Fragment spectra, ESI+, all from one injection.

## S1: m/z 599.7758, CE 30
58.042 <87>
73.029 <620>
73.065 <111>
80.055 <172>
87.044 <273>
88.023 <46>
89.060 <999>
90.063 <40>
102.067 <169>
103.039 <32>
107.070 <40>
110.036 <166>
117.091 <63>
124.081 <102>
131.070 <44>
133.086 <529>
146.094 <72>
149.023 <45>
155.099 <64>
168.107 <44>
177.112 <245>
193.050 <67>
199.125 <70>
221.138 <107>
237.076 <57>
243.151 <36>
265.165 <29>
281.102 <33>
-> Fragments with one fitting formula: 133.086 C6H13O3+, 117.091 C6H13O2+, 89.060 C4H9O2+, 87.044 C4H7O2+, 73.065 C4H9O+, 73.029 C3H5O2+. Commonly read as 133.086 (polyethylene glycol unit), 89.060 (polyethylene glycol unit), though other structures fit. The spectrum may be mixed. RT = 11.4 min

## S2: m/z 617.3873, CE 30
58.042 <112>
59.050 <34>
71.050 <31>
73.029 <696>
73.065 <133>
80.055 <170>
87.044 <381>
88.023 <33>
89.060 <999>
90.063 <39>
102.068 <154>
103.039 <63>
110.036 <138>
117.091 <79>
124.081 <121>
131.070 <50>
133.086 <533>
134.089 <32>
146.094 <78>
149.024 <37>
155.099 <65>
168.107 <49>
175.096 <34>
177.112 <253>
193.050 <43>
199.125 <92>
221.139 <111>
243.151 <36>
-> Fragments with one fitting formula: 133.086 C6H13O3+, 117.091 C6H13O2+, 103.039 C4H7O3+, 89.060 C4H9O2+, 87.044 C4H7O2+, 73.065 C4H9O+, 73.029 C3H5O2+. Commonly read as 133.086 (polyethylene glycol unit), 89.060 (polyethylene glycol unit), though other structures fit. The spectrum may be mixed. RT = 11.4 min

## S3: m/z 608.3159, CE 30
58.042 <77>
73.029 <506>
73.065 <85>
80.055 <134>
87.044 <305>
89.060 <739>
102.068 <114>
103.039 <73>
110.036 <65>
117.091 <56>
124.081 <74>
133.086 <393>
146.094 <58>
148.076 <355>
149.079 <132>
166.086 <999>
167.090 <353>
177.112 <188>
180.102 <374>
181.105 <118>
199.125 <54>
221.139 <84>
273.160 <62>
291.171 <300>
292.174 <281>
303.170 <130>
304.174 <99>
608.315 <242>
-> Ion formula probably C33H43N4O7+. The selected precursor is its M+1 isotope peak. RT = 11.4 min

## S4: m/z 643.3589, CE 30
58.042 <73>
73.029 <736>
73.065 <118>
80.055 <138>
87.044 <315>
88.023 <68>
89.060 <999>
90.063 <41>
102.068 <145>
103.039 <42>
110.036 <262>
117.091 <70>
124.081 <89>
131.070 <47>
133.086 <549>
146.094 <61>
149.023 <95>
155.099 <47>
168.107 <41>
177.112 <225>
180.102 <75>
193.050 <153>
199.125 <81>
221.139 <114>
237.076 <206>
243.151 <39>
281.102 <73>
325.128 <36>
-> Tentative formulas, best first: C35H51N2O9+, score 0.36. Fragments with one fitting formula: 133.086 C6H13O3+, 117.091 C6H13O2+, 89.060 C4H9O2+, 87.044 C4H7O2+, 73.065 C4H9O+, 73.029 C3H5O2+. Commonly read as 133.086 (polyethylene glycol unit), 89.060 (polyethylene glycol unit), though other structures fit. The spectrum may be mixed. RT = 11.4 min

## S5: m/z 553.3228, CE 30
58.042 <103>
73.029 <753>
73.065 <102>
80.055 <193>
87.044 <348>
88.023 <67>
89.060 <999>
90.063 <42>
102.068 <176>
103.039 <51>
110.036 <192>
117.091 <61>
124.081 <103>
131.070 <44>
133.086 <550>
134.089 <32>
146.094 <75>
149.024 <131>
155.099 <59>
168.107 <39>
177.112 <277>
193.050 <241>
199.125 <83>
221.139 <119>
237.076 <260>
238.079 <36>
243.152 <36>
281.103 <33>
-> Tentative formulas, best first: C26H49O12+, score 0.41; C27H45N4O8+, score 0.12. Fragments with one fitting formula: 133.086 C6H13O3+, 117.091 C6H13O2+, 103.039 C4H7O3+, 89.060 C4H9O2+, 87.044 C4H7O2+, 73.065 C4H9O+, 73.029 C3H5O2+. Commonly read as 133.086 (polyethylene glycol unit), 89.060 (polyethylene glycol unit), though other structures fit. The spectrum may be mixed. RT = 11.4 min

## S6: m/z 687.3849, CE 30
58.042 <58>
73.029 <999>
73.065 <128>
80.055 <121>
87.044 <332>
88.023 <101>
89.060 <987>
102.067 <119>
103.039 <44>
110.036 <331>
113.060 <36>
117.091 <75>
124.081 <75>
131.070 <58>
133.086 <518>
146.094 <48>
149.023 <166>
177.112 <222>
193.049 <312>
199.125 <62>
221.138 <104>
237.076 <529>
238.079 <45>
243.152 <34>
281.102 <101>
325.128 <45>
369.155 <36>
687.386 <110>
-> Tentative formulas, best first: C37H55N2O10+, score 0.35; C40H56NaO8+, score 0.09. Fragments with one fitting formula: 133.086 C6H13O3+, 131.070 C6H11O3+, 117.091 C6H13O2+, 89.060 C4H9O2+, 87.044 C4H7O2+, 73.065 C4H9O+, 73.029 C3H5O2+. Commonly read as 133.086 (polyethylene glycol unit), 89.060 (polyethylene glycol unit), though other structures fit. The spectrum may be mixed. RT = 11.5 min

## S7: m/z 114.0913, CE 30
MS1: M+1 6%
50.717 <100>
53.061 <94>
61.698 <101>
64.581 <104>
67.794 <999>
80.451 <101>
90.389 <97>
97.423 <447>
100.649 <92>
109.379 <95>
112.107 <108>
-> Ion formula probably C6H12NO+. A better scan would help confirm this. Much of the strong signal is not assigned to this ion. RT = 11.5 min

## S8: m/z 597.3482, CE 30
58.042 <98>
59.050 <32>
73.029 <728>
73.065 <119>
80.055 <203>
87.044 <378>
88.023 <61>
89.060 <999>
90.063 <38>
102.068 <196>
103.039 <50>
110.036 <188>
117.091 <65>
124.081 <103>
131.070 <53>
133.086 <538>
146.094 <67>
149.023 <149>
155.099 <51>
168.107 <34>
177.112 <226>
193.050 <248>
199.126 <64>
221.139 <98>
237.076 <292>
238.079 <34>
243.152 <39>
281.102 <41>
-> Ion formula probably C28H53O13+. This spectrum alone may not be enough to confirm it. The spectrum may be mixed. RT = 11.5 min.
Fragment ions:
- 281.102 C14H17O6+
- 237.076 C12H13O5+
- 221.139 C10H21O5+
- 193.050 C10H9O4+
- 177.112 C8H17O4+
- 149.023 C8H5O3+
- 133.086 C6H13O3+
- 131.070 C6H11O3+
- 117.091 C6H13O2+
- 110.036 C6H6O2+•
- 103.039 C4H7O3+
- 89.060 C4H9O2+
- 87.044 C4H7O2+
- 73.065 C4H9O+
- 73.029 C3H5O2+

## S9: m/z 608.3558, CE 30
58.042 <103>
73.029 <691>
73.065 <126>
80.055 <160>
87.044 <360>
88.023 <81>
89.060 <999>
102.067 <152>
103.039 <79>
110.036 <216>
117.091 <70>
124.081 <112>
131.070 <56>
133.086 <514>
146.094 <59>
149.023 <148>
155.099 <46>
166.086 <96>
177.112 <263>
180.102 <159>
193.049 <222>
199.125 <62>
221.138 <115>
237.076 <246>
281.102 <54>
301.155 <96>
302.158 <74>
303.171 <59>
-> Tentative formulas, best first: C29H55NO10P+, score 0.77; C34H51NNaO7+, score 0.11. Top candidate: [M+H]+ of C29H54NO10P. Assuming C29H55NO10P+: assigned ions: 281.102 C14H17O6+, 237.076 C12H13O5+, 221.138 C10H21O5+, 193.049 C10H9O4+, 180.102 C10H14NO2+, 177.112 C8H17O4+, 166.086 C9H12NO2+, 149.023 C8H5O3+, 133.086 C6H13O3+, 131.070 C6H11O3+, 117.091 C6H13O2+, 103.039 C4H7O3+, 89.060 C4H9O2+, 87.044 C4H7O2+, 73.065 C4H9O+, 73.029 C3H5O2+. The spectrum may be mixed. RT = 11.5 min

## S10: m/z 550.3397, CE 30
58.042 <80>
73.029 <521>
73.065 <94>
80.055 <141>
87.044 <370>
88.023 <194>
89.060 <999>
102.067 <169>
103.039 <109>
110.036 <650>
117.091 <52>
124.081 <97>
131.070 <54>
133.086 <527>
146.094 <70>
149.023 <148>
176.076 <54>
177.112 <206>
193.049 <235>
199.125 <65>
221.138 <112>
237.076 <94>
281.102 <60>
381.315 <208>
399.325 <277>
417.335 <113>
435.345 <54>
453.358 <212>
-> Fragments with one fitting formula: 133.086 C6H13O3+, 131.070 C6H11O3+, 117.091 C6H13O2+, 103.039 C4H7O3+, 89.060 C4H9O2+, 87.044 C4H7O2+, 73.065 C4H9O+, 73.029 C3H5O2+. Commonly read as 133.086 (polyethylene glycol unit), 89.060 (polyethylene glycol unit), though other structures fit. The spectrum may be mixed. RT = 11.5 min

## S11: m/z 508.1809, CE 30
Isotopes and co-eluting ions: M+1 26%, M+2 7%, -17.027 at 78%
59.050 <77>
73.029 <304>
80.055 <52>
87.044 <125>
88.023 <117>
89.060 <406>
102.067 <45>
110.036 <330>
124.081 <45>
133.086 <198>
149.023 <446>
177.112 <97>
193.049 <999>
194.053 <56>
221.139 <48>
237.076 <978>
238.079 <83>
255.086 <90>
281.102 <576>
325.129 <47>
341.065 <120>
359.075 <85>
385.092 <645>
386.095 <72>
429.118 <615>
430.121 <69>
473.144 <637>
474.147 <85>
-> Likely formula C24H26O11 ([M+NH4]+, ion C24H30NO11+). RT = 11.5 min.
Fragment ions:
- 473.144 C24H25O10+ (H2O + NH3 lost)
- 429.118 C22H21O9+ (C2H9NO2 lost)
- 359.075 C18H15O8+
- 325.129 C16H21O7+
- 281.102 C14H17O6+
- 255.086 C12H15O6+
- 237.076 C12H13O5+
- 221.139 C10H21O5+
- 193.049 C10H9O4+
- 177.112 C8H17O4+
- 149.023 C8H5O3+
- 133.086 C6H13O3+
- 110.036 C6H6O2+•
- 89.060 C4H9O2+
- 87.044 C4H7O2+
- 73.029 C3H5O2+
- 59.050 C3H7O+

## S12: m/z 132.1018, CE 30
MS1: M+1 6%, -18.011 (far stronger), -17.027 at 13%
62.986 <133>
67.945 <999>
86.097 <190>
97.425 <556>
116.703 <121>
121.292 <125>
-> Likely formula C6H13NO2 ([M+H]+, ion C6H14NO2+). Much of the strong signal is not assigned to this ion. RT = 11.5 min

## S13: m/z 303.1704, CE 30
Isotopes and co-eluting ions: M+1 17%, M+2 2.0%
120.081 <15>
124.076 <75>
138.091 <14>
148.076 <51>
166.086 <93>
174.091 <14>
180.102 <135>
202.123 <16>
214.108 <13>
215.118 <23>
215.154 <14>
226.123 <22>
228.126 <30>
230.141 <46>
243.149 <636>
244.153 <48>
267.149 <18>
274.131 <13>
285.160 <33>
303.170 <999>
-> [M+H]+ of C17H22N2O3; a weak lead is CCC1=C(C)C(=O)NC1=Cc1[nH]c(C)c(CCC(=O)O)c1C or something close to it. Class: Tetrapyrroles and derivatives. RT = 11.5 min.
Ranked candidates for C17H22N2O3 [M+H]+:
- CCC1=C(C)C(=O)NC1=Cc1[nH]c(C)c(CCC(=O)O)c1C (29%)
- CCC1=C(CC)C(=Cc2[nH]cc(CCC(=O)O)c2C)NC1=O (5%)
- CCC1=C(C)C(=O)NC1=Cc1cc(C)c(CCCC(=O)O)[nH]1 (4%)
- none of these (62%)
Fragment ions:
- 303.170 C17H23N2O3+ (precursor)
- 285.160 C17H21N2O2+ (H2O lost)
- 243.149 C15H19N2O+ (C2H4O2 lost)
- 180.102 C10H14NO2+
- 166.086 C9H12NO2+
- 148.076 C9H10NO+
- 124.076 C7H10NO+

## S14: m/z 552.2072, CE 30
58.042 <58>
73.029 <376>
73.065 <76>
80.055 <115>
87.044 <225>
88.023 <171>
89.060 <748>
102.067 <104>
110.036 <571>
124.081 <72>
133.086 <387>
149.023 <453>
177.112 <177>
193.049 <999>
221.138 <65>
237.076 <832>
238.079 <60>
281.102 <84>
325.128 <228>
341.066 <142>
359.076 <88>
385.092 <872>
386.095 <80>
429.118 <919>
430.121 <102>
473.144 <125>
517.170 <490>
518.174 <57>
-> Likely formula C26H30O12 ([M+NH4]+, ion C26H34NO12+). The spectrum may be mixed. RT = 11.6 min.
Fragment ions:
- 517.170 C26H29O11+ (H2O + NH3 lost)
- 473.144 C24H25O10+ (C2H9NO2 lost)
- 359.076 C18H15O8+
- 325.128 C16H21O7+
- 281.102 C14H17O6+
- 237.076 C12H13O5+
- 221.138 C10H21O5+
- 193.049 C10H9O4+
- 177.112 C8H17O4+
- 149.023 C8H5O3+
- 133.086 C6H13O3+
- 110.036 C6H6O2+•
- 89.060 C4H9O2+
- 87.044 C4H7O2+
- 73.065 C4H9O+
- 73.029 C3H5O2+

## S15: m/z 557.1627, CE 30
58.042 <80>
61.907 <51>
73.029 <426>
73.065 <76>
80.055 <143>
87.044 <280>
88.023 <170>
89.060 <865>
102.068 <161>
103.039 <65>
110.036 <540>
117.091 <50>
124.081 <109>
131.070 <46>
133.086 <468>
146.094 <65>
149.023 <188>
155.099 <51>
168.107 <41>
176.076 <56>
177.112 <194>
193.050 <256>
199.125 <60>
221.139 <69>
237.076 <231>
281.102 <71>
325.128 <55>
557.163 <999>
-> Likely formula C26H30O12 ([M+Na]+, ion C26H30NaO12+). This ion alone may not settle the call. The spectrum may be mixed. RT = 11.6 min.
Fragment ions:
- 557.163 C26H30NaO12+ (precursor)
- 325.128 C16H21O7+
- 281.102 C14H17O6+
- 237.076 C12H13O5+
- 221.139 C10H21O5+
- 193.050 C10H9O4+
- 177.112 C8H17O4+
- 149.023 C8H5O3+
- 133.086 C6H13O3+
- 131.070 C6H11O3+
- 117.091 C6H13O2+
- 110.036 C6H6O2+•
- 103.039 C4H7O3+
- 89.060 C4H9O2+
- 87.044 C4H7O2+
- 73.065 C4H9O+
- 73.029 C3H5O2+

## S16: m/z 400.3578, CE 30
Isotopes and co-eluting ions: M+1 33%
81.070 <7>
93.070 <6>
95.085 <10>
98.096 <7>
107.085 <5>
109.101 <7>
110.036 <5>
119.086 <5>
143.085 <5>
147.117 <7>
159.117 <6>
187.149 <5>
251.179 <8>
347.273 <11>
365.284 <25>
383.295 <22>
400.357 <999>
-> Fragments with one fitting formula: 159.117 C12H15+, 147.117 C11H15+, 143.085 C11H11+, 119.086 C9H11+, 109.101 C8H13+, 107.085 C8H11+, 98.096 C6H12N+, 95.085 C7H11+, 93.070 C7H9+, 81.070 C6H9+. RT = 11.6 min

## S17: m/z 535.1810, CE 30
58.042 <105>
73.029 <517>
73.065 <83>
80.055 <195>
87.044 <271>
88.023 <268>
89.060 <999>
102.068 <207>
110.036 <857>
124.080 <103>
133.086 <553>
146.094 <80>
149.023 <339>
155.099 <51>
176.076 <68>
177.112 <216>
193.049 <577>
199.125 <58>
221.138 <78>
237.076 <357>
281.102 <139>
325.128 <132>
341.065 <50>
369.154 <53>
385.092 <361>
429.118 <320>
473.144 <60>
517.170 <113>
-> Likely formula C26H30O12 ([M+H]+, ion C26H31O12+). The spectrum may be mixed. RT = 11.6 min.
Ranked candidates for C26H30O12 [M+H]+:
- O=C(O)c1ccccc1C(=O)OCCOCCOCCOCCOCCOC(=O)c1ccccc1C(=O)O (16%)
- none of these (84%)
Fragment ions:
- 517.170 C26H29O11+ (H2O lost)
- 473.144 C24H25O10+ (C2H6O2 lost)
- 429.118 C22H21O9+
- 385.092 C20H17O8+
- 369.154 C18H25O8+
- 341.065 C18H13O7+
- 325.128 C16H21O7+
- 281.102 C14H17O6+
- 237.076 C12H13O5+
- 221.138 C10H21O5+
- 193.049 C10H9O4+
- 177.112 C8H17O4+
- 149.023 C8H5O3+
- 133.086 C6H13O3+
- 110.036 C6H6O2+•
- 89.060 C4H9O2+
- 87.044 C4H7O2+
- 73.065 C4H9O+
- 73.029 C3H5O2+

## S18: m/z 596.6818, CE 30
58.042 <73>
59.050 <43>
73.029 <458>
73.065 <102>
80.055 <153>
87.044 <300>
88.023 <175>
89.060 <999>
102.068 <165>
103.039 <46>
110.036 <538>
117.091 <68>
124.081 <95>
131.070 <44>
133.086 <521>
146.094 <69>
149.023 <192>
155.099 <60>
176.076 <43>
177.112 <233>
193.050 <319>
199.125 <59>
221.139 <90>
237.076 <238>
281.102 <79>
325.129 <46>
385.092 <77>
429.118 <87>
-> Fragments with one fitting formula: 133.086 C6H13O3+, 117.091 C6H13O2+, 89.060 C4H9O2+, 87.044 C4H7O2+, 73.065 C4H9O+, 73.029 C3H5O2+. Commonly read as 133.086 (polyethylene glycol unit), 89.060 (polyethylene glycol unit), though other structures fit. The spectrum may be mixed. RT = 11.6 min

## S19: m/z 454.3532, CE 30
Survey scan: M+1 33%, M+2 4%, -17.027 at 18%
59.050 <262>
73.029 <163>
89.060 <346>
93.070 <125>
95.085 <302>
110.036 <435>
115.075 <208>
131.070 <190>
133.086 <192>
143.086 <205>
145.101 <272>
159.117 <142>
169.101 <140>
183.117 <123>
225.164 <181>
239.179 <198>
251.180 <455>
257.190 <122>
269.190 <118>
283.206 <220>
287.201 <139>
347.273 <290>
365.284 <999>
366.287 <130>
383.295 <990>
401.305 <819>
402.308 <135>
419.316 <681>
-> Likely formula C26H44O5 ([M+NH4]+, ion C26H48NO5+). RT = 11.6 min.
Fragment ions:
- 419.316 C26H43O4+ (H2O + NH3 lost)
- 401.305 C26H41O3+ (2 H2O + NH3 lost)
- 383.295 C26H39O2+ (H9NO3 lost)
- 365.284 C26H37O+ (H11NO4 lost)
- 239.179 C18H23+
- 225.164 C17H21+
- 183.117 C14H15+
- 169.101 C13H13+
- 159.117 C12H15+
- 145.101 C11H13+
- 143.086 C11H11+
- 131.070 C6H11O3+
- 115.075 C6H11O2+
- 110.036 C6H6O2+•
- 95.085 C7H11+
- 93.070 C7H9+
- 73.029 C3H5O2+
- 59.050 C3H7O+

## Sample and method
Acquired on: Thermo Scientific Q Exactive Plus
MassIVE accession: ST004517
